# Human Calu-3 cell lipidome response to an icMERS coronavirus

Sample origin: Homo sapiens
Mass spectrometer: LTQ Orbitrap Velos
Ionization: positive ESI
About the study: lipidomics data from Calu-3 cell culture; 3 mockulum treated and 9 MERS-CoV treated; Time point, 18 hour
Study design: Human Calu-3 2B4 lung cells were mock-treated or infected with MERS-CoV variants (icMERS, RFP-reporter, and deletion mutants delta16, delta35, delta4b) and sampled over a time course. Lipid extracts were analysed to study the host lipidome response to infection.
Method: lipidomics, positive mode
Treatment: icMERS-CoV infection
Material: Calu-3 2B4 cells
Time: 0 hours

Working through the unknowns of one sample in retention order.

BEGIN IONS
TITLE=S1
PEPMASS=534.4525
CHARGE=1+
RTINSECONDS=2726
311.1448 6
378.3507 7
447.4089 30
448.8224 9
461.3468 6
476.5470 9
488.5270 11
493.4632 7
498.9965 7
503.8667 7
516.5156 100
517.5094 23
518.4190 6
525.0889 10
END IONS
Tentative composition C33H60NO4+. A better scan would help confirm this. Much of the strong signal is not assigned to this ion.

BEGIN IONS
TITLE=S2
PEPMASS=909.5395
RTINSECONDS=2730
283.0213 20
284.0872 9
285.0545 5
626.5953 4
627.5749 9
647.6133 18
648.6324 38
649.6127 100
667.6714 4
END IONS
Tentative composition C47H81NaO13P+. The selected precursor is its M+2 isotope peak.

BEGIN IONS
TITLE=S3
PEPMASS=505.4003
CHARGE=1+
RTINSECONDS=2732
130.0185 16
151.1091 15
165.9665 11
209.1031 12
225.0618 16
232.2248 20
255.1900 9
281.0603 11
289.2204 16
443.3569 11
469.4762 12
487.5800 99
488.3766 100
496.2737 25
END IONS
Tentative composition C30H53N2O4+.

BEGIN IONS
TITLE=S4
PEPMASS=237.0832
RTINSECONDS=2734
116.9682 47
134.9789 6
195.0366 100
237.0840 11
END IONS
Likely calcium adduct ion: CaC8H21O3S+.

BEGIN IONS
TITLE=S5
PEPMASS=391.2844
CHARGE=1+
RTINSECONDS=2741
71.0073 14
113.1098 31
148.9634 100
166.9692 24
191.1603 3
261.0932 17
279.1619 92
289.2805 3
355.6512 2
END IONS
Tentative composition C24H39O4+. A better scan would help confirm this. Much of the strong signal is not assigned to this ion.

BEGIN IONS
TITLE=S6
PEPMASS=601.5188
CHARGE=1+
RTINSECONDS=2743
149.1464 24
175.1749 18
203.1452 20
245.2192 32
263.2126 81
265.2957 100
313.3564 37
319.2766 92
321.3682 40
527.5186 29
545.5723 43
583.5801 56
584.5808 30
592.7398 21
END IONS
Tentative composition C39H69O4+. A better scan would help confirm this. Much of the strong signal is not assigned to this ion.

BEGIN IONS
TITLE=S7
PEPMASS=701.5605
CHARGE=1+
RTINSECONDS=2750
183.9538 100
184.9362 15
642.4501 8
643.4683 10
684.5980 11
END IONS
Tentative composition C39H78N2O6P+. Much of the strong signal is not assigned to this ion.

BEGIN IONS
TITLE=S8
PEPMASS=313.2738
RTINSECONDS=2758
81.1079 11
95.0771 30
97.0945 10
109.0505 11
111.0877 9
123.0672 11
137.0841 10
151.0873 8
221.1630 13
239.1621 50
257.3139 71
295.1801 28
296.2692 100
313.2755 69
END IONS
Ion formula C19H37O3+; adduct and structure open. A better scan would help confirm this. Much of the strong signal is not assigned to this ion.

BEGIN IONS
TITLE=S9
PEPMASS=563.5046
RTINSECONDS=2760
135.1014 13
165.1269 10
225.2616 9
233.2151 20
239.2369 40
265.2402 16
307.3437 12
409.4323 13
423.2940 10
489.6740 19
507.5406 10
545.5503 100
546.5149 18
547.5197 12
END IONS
Tentative composition C36H67O4+.

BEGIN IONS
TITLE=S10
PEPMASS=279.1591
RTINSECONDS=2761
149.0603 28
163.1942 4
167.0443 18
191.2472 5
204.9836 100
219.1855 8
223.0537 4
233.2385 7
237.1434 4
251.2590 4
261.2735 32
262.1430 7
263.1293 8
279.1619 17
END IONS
Tentative composition C16H23O4+. Much of the strong signal is not assigned to this ion.

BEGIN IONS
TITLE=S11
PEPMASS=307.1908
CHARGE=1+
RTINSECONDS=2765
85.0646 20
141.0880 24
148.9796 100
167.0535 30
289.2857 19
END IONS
Tentative composition C18H27O4+. A better scan would help confirm this. Much of the strong signal is not assigned to this ion.

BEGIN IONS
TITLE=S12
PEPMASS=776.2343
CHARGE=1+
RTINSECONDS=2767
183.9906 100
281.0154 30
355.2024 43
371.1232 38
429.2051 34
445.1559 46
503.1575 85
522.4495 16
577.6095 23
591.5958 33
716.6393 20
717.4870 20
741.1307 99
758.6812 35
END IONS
Reads as siloxane background ion. A better scan would help confirm this.

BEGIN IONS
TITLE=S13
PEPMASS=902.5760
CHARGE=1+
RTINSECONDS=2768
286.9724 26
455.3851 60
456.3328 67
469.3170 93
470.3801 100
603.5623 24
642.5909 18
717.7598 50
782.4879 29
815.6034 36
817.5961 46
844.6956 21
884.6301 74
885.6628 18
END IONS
Tentative composition C47H85NO13P+. Another ion of the same compound would help confirm this.

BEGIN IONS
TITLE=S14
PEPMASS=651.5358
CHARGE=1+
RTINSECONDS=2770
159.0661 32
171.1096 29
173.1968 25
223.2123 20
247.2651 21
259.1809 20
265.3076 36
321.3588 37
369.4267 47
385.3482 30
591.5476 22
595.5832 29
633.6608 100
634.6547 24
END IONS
Ion formula C43H71O4+; adduct and structure open. A better scan would help confirm this. Much of the strong signal is not assigned to this ion.

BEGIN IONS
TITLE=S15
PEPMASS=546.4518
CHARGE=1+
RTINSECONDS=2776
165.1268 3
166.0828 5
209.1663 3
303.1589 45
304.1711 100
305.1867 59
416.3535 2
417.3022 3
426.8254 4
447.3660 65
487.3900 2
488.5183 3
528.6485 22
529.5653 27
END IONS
Tentative composition C34H60NO4+. A better scan would help confirm this. Much of the strong signal is not assigned to this ion.

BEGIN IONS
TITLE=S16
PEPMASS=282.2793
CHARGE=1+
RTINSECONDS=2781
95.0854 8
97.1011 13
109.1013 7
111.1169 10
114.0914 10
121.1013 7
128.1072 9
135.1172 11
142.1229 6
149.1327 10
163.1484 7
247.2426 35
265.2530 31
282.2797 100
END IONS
Tentatively the lipid FA 18:1 amide (C18H35NO, [M+H]+).
Annotated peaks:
- 95.0854 = C7H11+
- 97.1011 = C7H13+
- 109.1013 = C8H13+
- 111.1169 = C8H15+
- 114.0914 = C6H12NO+
- 121.1013 = C9H13+
- 128.1072 = C7H14NO+
- 135.1172 = C10H15+
- 142.1229 = C8H16NO+
- 149.1327 = C11H17+
- 247.2426 = C18H31+ (loss of H2O + NH3)
- 265.2530 = C18H33O+ (loss of NH3)
- 282.2797 = C18H36NO+ (precursor)

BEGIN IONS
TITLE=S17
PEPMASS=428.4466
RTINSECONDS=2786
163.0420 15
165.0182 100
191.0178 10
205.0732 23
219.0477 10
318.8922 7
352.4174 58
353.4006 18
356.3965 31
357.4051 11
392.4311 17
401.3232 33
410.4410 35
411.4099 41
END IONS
Ion formula C27H58NO2+; adduct and structure open. A better scan would help confirm this.

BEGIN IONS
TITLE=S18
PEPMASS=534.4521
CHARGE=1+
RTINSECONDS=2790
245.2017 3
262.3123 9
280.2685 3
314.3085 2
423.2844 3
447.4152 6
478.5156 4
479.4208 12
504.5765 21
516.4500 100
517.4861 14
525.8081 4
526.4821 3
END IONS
Tentative composition C33H60NO4+. Much of the strong signal is not assigned to this ion.

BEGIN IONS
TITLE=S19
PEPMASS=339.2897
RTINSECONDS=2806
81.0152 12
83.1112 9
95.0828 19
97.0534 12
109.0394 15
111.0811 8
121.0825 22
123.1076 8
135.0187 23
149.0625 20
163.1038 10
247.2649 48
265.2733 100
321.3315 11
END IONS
Ion formula C21H39O3+; adduct and structure open. A better scan would help confirm this.

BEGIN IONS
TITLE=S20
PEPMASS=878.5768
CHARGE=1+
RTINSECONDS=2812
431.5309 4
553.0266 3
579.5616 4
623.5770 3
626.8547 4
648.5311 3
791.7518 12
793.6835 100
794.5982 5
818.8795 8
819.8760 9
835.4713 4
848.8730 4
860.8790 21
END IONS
Tentative composition C45H85NO13P+. Another ion of the same compound would help confirm this. Much of the strong signal is not assigned to this ion.

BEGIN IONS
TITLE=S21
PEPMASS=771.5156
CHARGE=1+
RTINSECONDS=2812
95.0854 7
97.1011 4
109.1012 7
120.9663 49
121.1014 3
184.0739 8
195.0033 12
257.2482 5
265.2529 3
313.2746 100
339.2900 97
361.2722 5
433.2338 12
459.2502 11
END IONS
Tentative composition C40H77NaO10P+.
Annotated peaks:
- 95.0854 = C7H11+
- 97.1011 = C7H13+
- 109.1012 = C8H13+
- 195.0033 = C3H9NaO6P+
- 257.2482 = C16H33O2+
- 313.2746 = C19H37O3+
- 339.2900 = C21H39O3+
- 361.2722 = C21H38NaO3+
- 433.2338 = C19H39NaO7P+

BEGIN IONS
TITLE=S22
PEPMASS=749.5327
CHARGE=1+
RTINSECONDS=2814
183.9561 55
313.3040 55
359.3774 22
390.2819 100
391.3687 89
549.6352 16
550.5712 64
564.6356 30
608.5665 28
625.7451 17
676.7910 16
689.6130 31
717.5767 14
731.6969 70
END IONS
Tentative composition C40H78O10P+. Another ion of the same compound would help confirm this.

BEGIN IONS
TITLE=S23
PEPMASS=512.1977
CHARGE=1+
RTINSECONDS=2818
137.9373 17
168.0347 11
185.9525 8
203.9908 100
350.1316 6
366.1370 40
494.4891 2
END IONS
[M+H-H2O]+ of C20H35NO15; a weak lead is globo-H, CC(=O)NC1C(O)OC(CO)C(O)C1OC1OC(CO)C(O)C(O)C1OC1OC(C)C(O)C(O)C1O or something close to it. Class: Organooxygen compounds. A better scan would help confirm this.
Annotated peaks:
- 185.9525 = CNO10+
- 203.9908 = C6H4O8+•
Candidates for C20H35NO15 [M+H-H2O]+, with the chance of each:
- globo-H, CC(=O)NC1C(O)OC(CO)C(O)C1OC1OC(CO)C(O)C(O)C1OC1OC(C)C(O)C(O)C1O 0.28
- Glycan Le-X Trisaccharide, CC(=O)NC1C(O)OC(CO)C(OC2OC(CO)C(O)C(O)C2O)C1OC1OC(C)C(O)C(O)C1O 0.07
- Glycan Le-A Trisaccharide, CC(=O)NC1C(O)OC(CO)C(OC2OC(C)C(O)C(O)C2O)C1OC1OC(CO)C(O)C(O)C1O 0.05
- something else 0.60

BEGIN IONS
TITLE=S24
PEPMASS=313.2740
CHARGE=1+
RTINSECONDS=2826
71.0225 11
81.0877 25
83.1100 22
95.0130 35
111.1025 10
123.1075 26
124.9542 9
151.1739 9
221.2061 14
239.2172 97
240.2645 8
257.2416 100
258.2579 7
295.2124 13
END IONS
Ion formula C19H37O3+; adduct and structure open. A better scan would help confirm this.

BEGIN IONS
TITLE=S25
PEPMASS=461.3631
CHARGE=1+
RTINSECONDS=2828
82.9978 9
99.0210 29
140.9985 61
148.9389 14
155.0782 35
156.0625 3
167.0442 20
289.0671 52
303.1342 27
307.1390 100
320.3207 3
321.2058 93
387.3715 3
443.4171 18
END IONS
Tentative composition C29H49O4+. A better scan would help confirm this. Much of the strong signal is not assigned to this ion.

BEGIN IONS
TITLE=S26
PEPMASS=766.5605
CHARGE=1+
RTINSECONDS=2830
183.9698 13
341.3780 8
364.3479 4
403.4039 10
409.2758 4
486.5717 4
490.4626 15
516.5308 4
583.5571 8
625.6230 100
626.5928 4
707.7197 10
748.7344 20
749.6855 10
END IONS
Tentative composition C40H81NO10P+. Much of the strong signal is not assigned to this ion.

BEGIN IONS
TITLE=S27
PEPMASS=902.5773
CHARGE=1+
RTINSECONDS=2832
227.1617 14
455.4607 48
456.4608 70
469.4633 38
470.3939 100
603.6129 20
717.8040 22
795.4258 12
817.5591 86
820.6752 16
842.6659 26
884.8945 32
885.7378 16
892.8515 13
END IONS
Tentative composition C47H85NO13P+.
Annotated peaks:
- 455.4607 = C33H59+
- 469.4633 = C30H61O3+
- 817.5591 = C44H82O11P+ (loss of C3H3NO2)

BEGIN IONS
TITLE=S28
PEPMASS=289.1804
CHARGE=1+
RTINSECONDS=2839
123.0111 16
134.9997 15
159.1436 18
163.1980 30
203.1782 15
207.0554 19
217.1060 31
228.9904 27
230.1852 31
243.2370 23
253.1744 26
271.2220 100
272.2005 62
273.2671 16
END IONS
Tentative composition C18H25O3+. A better scan would help confirm this. Much of the strong signal is not assigned to this ion.

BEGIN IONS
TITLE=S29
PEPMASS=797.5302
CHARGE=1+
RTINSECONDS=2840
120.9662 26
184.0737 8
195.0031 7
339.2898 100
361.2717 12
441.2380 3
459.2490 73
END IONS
Tentative composition C42H79NaO10P+.
Annotated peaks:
- 195.0031 = C3H9NaO6P+
- 339.2898 = C21H39O3+
- 361.2717 = C21H38NaO3+
- 459.2490 = C21H41NaO7P+
